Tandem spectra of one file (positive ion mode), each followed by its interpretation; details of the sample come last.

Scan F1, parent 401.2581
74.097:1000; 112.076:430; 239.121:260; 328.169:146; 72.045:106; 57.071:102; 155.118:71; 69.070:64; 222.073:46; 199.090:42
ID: Small ions: 155.118 C8H15N2O+, 112.076 C6H10NO+, 74.097 C4H12N+, 69.070 C5H9+. No formula scored well. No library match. Elutes at 6.3 min.

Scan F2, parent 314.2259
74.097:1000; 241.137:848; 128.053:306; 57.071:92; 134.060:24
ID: Small ions: 74.097 C4H12N+. Ranked ion formulas (unconfirmed): C16H32N3OS+ (84% of fragment height). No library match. Elutes at 6.3 min.

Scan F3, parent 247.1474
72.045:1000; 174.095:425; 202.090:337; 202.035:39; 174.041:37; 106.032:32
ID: Mass differences fit C2H7N to 202.090. Small ions: 72.045 C3H6NO+. No formula scored well. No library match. Elutes at 6.3 min.

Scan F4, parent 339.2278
74.097:1000 [C4H12N+]; 170.154:159 [C10H20NO+]; 112.076:110 [C6H10NO+]; 57.071:107 [C4H9+]; 72.045:94 [C3H6NO+]; 189.048:88; 221.170:70; 69.071:51 [C5H9+]; 123.081:50 [C8H11O+]; 165.024:50
ID: Ion formula probably C18H31N2O4+. Elutes at 6.4 min.

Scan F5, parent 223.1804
86.097:1000 [C5H12N+]; 223.181:468 [precursor]; 72.045:122 [C3H6NO+]; 153.020:85; 110.097:70 [C7H12N+]; 95.086:59 [C7H11+]; 71.050:58 [C4H7O+]; 121.101:53 [C9H13+]; 81.070:53 [C6H9+]; 93.070:50 [C7H9+]
ID: Ion formula probably C13H23N2O+. Elutes at 6.4 min.

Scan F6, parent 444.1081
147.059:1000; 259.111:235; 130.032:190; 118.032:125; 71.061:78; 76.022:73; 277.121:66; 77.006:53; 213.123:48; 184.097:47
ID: Small ions: 71.061 C3H7N2+. Ranked ion formulas (unconfirmed): C17H22N3O9S+ (92% of fragment height). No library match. Elutes at 6.5 min.

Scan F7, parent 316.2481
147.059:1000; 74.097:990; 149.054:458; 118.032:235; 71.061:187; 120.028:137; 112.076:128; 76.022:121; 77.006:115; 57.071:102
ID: Ion formula probably C17H34NO4+. Some main peaks are unassigned, so the spectrum may be mixed. Elutes at 6.5 min.

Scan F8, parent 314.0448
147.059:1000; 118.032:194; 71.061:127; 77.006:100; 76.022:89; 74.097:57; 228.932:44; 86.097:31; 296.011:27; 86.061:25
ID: Small ions: 74.097 C4H12N+, 71.061 C3H7N2+. Ranked ion formulas (unconfirmed): C11H12N3O6S+ (90% of fragment height). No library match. Elutes at 6.5 min.

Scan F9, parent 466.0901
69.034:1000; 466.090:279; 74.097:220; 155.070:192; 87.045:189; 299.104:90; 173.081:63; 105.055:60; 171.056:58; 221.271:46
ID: Small ions: 173.081 C8H13O4+, 155.070 C8H11O3+, 105.055 C4H9O3+, 87.045 C4H7O2+, 74.097 C4H12N+, 69.034 C4H5O+. No formula scored well. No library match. Elutes at 6.5 min.

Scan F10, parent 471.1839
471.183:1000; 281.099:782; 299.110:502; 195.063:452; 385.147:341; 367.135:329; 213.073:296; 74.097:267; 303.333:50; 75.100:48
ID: Likely CC(O)CC(=O)OC(C)CC(=O)OC(C)CC(=O)OC(C)CC(=O)OC(C)CC(=O)O (C20H32O11, [M+Na]+). Elutes at 6.6 min.

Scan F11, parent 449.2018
69.034:1000 [C4H5O+]; 87.045:203 [C4H7O2+]; 155.070:178 [C8H11O3+]; 74.097:84; 173.081:61 [C8H13O4+]; 218.885:53; 105.055:50 [C4H9O3+]; 120.081:26
ID: Likely CC(O)CC(=O)OC(C)CC(=O)OC(C)CC(=O)OC(C)CC(=O)OC(C)CC(=O)O (C20H32O11, [M+H]+). Likely class: Carboxylic acids and derivatives. Elutes at 6.6 min.
Ranked candidates for C20H32O11 [M+H]+: CC(O)CC(=O)OC(C)CC(=O)OC(C)CC(=O)OC(C)CC(=O)OC(C)CC(=O)O 0.76; other 0.24

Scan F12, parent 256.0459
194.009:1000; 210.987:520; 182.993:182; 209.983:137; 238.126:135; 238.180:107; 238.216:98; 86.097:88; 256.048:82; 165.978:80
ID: Ranked ion formulas (unconfirmed): C10H10NO7+ (50% of fragment height). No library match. Elutes at 6.6 min.

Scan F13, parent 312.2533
167.994:1000; 74.097:870; 71.050:351 [C4H7O+]; 141.128:307 [C9H17O+]; 294.026:294; 277.216:261 [C18H29O2+ (loss of H2O + NH3)]; 99.044:235 [C5H7O2+]; 206.009:201; 276.014:182; 67.055:178 [C5H7+]
ID: Ion formula probably C18H34NO3+. Elutes at 6.7 min.

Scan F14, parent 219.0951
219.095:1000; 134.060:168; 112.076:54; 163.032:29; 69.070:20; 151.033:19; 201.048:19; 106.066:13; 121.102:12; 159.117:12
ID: Mass differences fit C4H8 to 163.032, C5H8 to 151.033. Small ions: 159.117 C12H15+, 106.066 C7H8N+. No formula scored well. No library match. Elutes at 6.8 min.

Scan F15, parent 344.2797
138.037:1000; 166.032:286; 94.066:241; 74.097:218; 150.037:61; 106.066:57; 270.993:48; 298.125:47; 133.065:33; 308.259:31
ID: Ion formula probably C19H38NO4+. Some main peaks are unassigned, so the spectrum may be mixed. Elutes at 6.9 min.

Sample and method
Instrument: Q Exactive HF
Preparation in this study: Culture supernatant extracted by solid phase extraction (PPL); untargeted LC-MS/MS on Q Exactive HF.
Material: culture supernatant
Extract: solid phase extraction (PPL)
Study: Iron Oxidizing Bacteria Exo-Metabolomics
Tags: Non-targeted Metabolomics, Iron Oxidizing Bacteria, Exo-Metabolome
